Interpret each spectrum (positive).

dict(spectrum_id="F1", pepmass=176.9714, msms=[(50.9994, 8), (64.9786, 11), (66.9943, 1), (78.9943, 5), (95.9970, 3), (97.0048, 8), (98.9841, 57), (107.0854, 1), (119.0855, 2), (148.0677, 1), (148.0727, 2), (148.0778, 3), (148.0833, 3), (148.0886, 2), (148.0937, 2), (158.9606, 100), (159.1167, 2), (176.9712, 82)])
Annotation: Tentatively Medronic acid, O=P(O)(O)CP(=O)(O)O (CH6O6P2, [M+H]+). Likely class: Organic phosphonic acids and derivatives. Estimated probability 0.65. Eluted at 10.2 min.
Possible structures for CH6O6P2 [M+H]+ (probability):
- Medronic acid, O=P(O)(O)CP(=O)(O)O (0.65)
- other (0.35)
Peak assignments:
- m/z 97.0048 CH6O3P+ loss of HPO3
- m/z 158.9606 CH5O5P2+ loss of H2O
- m/z 176.9712 CH7O6P2+ precursor

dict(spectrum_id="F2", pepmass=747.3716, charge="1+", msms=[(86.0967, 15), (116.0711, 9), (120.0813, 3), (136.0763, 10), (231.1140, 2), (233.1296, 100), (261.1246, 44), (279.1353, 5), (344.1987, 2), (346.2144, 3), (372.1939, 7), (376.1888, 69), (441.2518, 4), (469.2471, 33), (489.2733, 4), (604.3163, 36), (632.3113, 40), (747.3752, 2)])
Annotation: Ion C39H51N6O9+, likely [M+H]+ of C39H50N6O9; structure open. Likely class: Polypeptides. Estimated probability 0.99. Eluted at 10.2 min.
Possible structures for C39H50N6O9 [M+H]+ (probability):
- CC(C)CC(NC(=O)C(Cc1ccccc1)NC(=O)C1CCC(=O)N1)C(=O)N1CCCC1C(=O)NC(Cc1ccc(O)cc1)C(=O)N1CCCC1C(=O)O (in silico) (0.18)
- other (0.82)
Peak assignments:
- m/z 86.0967 C5H12N+
- m/z 116.0711 C5H10NO2+
- m/z 136.0763 C8H10NO+
- m/z 279.1353 C15H15N6+
- m/z 604.3163 C38H42N3O4+
- m/z 632.3113 C37H40N6O4+•
- m/z 747.3752 C39H51N6O9+ precursor

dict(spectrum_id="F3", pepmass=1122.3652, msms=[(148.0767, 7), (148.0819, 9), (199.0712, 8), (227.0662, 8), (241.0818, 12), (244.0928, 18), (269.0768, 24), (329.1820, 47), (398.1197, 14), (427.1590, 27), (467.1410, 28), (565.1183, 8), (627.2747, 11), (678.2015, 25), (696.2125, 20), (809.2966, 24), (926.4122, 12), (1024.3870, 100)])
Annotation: Mass differences fit H3PO4 to 1024.3870. Formula: undetermined. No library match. Eluted at 10.3 min.

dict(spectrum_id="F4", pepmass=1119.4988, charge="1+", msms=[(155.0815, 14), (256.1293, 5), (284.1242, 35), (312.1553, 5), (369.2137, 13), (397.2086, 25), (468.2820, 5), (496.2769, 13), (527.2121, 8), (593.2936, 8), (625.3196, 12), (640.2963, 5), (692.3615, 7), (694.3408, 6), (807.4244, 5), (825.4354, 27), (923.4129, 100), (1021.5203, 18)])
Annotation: Mass differences fit H3PO4 to 1021.5203. Low-mass fragments fit 155.0815 C7H11N2O2+. Formula: undetermined. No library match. Eluted at 10.4 min.

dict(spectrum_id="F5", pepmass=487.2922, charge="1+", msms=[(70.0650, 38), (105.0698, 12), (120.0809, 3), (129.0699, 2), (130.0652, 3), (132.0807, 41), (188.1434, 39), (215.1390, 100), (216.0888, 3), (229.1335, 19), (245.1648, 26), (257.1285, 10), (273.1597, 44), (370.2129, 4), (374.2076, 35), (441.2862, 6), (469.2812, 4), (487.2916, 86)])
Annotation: Ion C26H39N4O5+, likely [M+H]+ of C26H38N4O5; structure open. Estimated probability 0.77. Eluted at 10.5 min.
Peak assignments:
- m/z 70.0650 C4H8N+
- m/z 105.0698 C8H9+
- m/z 132.0807 C9H10N+
- m/z 188.1434 C13H18N+
- m/z 215.1390 C10H19N2O3+
- m/z 229.1335 C14H17N2O+
- m/z 245.1648 C15H21N2O+
- m/z 257.1285 C15H17N2O2+
- m/z 273.1597 C16H21N2O2+
- m/z 374.2076 C20H28N3O4+
- m/z 441.2862 C25H37N4O3+ loss of CH2O2
- m/z 487.2916 C26H39N4O5+ precursor

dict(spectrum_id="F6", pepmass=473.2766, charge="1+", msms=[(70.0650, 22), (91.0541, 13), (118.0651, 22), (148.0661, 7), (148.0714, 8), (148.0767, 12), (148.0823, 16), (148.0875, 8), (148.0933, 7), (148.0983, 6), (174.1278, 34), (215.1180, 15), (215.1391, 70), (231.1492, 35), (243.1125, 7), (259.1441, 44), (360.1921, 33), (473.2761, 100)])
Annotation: Best ion formula, uncertain: C25H37N4O5+. Estimated probability 0.71. Eluted at 10.5 min.
Peak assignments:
- m/z 70.0650 C4H8N+
- m/z 91.0541 C7H7+
- m/z 118.0651 C8H8N+
- m/z 174.1278 C12H16N+
- m/z 215.1180 C13H15N2O+
- m/z 215.1391 C10H19N2O3+
- m/z 231.1492 C14H19N2O+
- m/z 243.1125 C14H15N2O2+
- m/z 259.1441 C15H19N2O2+
- m/z 360.1921 C19H26N3O4+
- m/z 473.2761 C25H37N4O5+ precursor

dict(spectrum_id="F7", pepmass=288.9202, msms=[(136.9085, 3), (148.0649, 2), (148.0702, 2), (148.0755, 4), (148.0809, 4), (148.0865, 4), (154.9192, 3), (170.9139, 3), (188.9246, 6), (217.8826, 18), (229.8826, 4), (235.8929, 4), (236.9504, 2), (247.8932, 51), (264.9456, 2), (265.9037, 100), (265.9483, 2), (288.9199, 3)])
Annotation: Likely inorganic or metal-containing ion. Estimated probability 0.80. Eluted at 10.5 min.

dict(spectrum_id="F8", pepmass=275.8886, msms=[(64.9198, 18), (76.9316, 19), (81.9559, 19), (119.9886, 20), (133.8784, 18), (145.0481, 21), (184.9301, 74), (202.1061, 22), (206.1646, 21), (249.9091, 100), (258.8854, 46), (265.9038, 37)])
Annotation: Likely inorganic or metal-containing ion. Estimated probability 0.65. Eluted at 10.6 min.

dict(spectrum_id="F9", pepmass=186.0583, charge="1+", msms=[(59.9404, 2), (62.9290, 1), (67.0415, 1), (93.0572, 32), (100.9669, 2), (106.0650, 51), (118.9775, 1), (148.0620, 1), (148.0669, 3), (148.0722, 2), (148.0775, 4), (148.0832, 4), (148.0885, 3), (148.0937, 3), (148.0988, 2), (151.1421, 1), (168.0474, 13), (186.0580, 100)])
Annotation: Ion C8H12NO2S+, likely [M+H]+ of C8H11NO2S; structure open. Likely class: Pyridines and derivatives. Estimated probability 0.79. Eluted at 10.6 min.
Peak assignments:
- m/z 93.0572 C6H7N+•
- m/z 106.0650 C7H8N+ loss of CH4O2S
- m/z 168.0474 C8H10NOS+ loss of H2O
- m/z 186.0580 C8H12NO2S+ precursor

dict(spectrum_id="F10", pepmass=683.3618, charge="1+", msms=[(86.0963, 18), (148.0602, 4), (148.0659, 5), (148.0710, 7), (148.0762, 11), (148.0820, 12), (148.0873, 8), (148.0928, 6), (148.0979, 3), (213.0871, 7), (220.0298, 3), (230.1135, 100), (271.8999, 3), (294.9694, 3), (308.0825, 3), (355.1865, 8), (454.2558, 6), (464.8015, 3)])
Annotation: Ion C31H51N6O11+, likely [M+H]+ of C31H50N6O11; structure open. A better scan would help confirm this. Estimated probability 0.78. Eluted at 10.6 min.
Peak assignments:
- m/z 86.0963 C5H12N+
- m/z 213.0871 C9H13N2O4+
- m/z 230.1135 C9H16N3O4+

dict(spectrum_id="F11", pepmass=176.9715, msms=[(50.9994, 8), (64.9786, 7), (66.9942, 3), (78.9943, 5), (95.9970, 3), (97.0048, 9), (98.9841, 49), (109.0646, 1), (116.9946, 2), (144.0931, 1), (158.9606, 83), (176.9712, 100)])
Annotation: Tentatively Medronic acid, O=P(O)(O)CP(=O)(O)O (CH6O6P2, [M+H]+). Likely class: Organic phosphonic acids and derivatives. Estimated probability 0.65. Eluted at 10.7 min.
Possible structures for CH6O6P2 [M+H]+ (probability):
- Medronic acid, O=P(O)(O)CP(=O)(O)O (0.65)
- other (0.35)
Peak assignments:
- m/z 97.0048 CH6O3P+ loss of HPO3
- m/z 158.9606 CH5O5P2+ loss of H2O
- m/z 176.9712 CH7O6P2+ precursor

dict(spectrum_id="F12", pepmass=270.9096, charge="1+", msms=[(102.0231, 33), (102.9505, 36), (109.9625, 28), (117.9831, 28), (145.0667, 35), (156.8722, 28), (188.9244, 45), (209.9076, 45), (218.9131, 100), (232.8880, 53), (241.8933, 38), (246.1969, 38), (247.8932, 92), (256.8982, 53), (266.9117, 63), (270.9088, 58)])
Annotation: Likely inorganic or metal-containing ion. Estimated probability 0.65. Eluted at 10.7 min.

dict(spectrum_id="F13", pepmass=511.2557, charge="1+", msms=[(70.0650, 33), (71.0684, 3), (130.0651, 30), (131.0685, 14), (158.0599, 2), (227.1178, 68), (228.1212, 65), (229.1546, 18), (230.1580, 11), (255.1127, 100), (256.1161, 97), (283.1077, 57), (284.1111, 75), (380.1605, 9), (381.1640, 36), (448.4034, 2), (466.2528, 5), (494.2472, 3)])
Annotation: Ion C27H35N4O6+, likely [M+H]+ of C27H34N4O6; structure open. Estimated probability 0.80. Eluted at 10.8 min.
Peak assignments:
- m/z 70.0650 C4H8N+
- m/z 130.0651 C9H8N+
- m/z 227.1178 C14H15N2O+
- m/z 228.1212 C9H16N4O3+•
- m/z 229.1546 C11H21N2O3+
- m/z 255.1127 C15H15N2O2+
- m/z 256.1161 C10H16N4O4+•
- m/z 283.1077 C16H15N2O3+
- m/z 284.1111 C11H16N4O5+•
- m/z 380.1605 C21H22N3O4+

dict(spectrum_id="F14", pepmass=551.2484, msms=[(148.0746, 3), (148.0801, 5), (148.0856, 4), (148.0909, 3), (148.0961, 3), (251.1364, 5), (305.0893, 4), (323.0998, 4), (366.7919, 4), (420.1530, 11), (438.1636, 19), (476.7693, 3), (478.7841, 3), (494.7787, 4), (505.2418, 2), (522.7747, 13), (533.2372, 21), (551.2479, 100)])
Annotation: Ion C27H36N4NaO7+, likely [M+Na]+ of C27H36N4O7; structure open. Estimated probability 0.77. Eluted at 10.9 min.
Peak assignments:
- m/z 251.1364 C11H20N2NaO3+
- m/z 305.0893 C16H14N2NaO3+
- m/z 323.0998 C16H16N2NaO4+
- m/z 420.1530 C21H23N3NaO5+
- m/z 438.1636 C21H25N3NaO6+
- m/z 505.2418 C26H34N4NaO5+ loss of CH2O2
- m/z 533.2372 C27H34N4NaO6+ loss of H2O
- m/z 551.2479 C27H36N4NaO7+ precursor

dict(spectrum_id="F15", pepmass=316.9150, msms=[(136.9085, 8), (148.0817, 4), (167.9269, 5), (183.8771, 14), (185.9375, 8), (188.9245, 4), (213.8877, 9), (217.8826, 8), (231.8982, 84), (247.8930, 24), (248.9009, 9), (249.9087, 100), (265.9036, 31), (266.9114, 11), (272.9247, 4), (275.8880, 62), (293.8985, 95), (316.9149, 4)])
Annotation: Likely inorganic or metal-containing ion. Estimated probability 0.80. Eluted at 11.0 min.

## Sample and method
Organism: Escherichia coli
Mass spectrometer: Orbitrap Fusion Lumos
Preparation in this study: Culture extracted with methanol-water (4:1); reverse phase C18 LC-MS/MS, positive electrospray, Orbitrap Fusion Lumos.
Strain: BL21(DE3)
Treatment: cholic acid and deoxycholic acid
Bile acid set: unconjugated (CD)
Method: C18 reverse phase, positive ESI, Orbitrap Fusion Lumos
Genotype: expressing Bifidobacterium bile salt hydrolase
Extract: methanol-water (4:1)
Material: bacterial culture
Title: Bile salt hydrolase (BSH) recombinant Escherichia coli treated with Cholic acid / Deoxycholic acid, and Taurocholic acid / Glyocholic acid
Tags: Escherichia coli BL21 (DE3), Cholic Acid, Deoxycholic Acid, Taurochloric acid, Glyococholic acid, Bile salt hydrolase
